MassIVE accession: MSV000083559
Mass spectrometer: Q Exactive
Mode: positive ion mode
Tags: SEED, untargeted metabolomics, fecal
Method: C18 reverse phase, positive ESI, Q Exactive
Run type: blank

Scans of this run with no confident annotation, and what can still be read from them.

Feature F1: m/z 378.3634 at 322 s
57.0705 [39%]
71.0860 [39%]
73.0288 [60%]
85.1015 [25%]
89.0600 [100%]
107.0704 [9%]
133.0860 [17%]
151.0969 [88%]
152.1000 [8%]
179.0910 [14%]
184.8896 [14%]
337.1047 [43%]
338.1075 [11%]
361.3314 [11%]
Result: Low-mass fragments fit 107.0704 C4H11O3+, 89.0600 C4H9O2+, 85.1015 C6H13+, 73.0288 C3H5O2+, 71.0860 C5H11+, 57.0705 C4H9+. Commonly read as 89.0600 (polyethylene glycol unit), though other structures fit.

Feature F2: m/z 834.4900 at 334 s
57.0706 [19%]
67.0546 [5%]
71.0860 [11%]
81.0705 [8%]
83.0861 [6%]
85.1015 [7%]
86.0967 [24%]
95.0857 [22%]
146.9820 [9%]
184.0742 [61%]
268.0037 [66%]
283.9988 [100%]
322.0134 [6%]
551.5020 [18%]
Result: Low-mass fragments fit 95.0857 C7H11+, 86.0967 C5H12N+, 85.1015 C6H13+, 83.0861 C6H11+, 81.0705 C6H9+, 71.0860 C5H11+, 67.0546 C5H7+, 57.0706 C4H9+.

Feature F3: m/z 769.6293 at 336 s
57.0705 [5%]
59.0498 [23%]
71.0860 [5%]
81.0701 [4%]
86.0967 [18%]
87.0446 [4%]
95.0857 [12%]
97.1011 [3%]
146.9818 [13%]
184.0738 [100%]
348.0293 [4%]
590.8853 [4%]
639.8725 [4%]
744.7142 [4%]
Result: Low-mass fragments fit 95.0857 C7H11+, 86.0967 C5H12N+, 71.0860 C5H11+, 59.0498 C3H7O+.
